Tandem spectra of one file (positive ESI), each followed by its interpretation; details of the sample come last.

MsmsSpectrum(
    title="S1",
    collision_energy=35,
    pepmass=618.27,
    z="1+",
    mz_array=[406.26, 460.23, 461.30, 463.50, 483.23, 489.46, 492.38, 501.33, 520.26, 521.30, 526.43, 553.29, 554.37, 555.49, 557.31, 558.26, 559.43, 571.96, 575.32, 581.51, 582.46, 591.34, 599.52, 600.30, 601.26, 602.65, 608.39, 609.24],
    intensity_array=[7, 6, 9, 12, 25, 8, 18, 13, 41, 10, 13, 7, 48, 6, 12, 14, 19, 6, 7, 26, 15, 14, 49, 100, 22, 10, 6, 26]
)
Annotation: Reads as multiply charged ion. Another ion of the same compound would help confirm this. tR 1135 s.

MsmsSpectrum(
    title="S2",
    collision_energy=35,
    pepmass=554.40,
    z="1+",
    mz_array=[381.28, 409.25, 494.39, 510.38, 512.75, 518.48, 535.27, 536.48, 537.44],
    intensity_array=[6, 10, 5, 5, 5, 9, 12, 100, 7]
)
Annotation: Ion formula probably C31H56NO7+. The call may need more than this one scan. tR 3483 s.

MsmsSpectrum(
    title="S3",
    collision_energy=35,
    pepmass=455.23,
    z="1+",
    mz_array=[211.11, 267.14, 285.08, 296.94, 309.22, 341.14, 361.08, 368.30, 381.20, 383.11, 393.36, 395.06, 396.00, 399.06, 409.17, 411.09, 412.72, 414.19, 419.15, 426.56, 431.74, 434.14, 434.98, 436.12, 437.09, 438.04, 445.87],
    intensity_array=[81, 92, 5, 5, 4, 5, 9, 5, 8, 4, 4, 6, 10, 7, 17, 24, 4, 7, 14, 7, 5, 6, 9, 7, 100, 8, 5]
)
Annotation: Ion formula probably C21H36NaO9+. The call may need more than this one scan. tR 3313 s.

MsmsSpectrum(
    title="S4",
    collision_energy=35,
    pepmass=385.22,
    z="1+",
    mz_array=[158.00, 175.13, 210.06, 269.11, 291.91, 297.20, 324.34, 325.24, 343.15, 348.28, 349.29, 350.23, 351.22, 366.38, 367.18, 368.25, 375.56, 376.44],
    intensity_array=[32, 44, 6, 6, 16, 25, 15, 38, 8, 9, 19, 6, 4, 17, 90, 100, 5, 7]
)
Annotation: Ion formula probably C20H33O7+. The call may need more than this one scan. tR 1075 s.

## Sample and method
Source: Homo sapiens
Mass spectrometer: Thermo LTQ XL
Run details: fraction: gel slice A; material: sweat; treatment: exercise on treadmill; method: gel loaded with 2ug_Protein; chromatography: Reversed phase; Easy-Spray PepMap 50µm x 150µm, 100Å, 2µm
Study: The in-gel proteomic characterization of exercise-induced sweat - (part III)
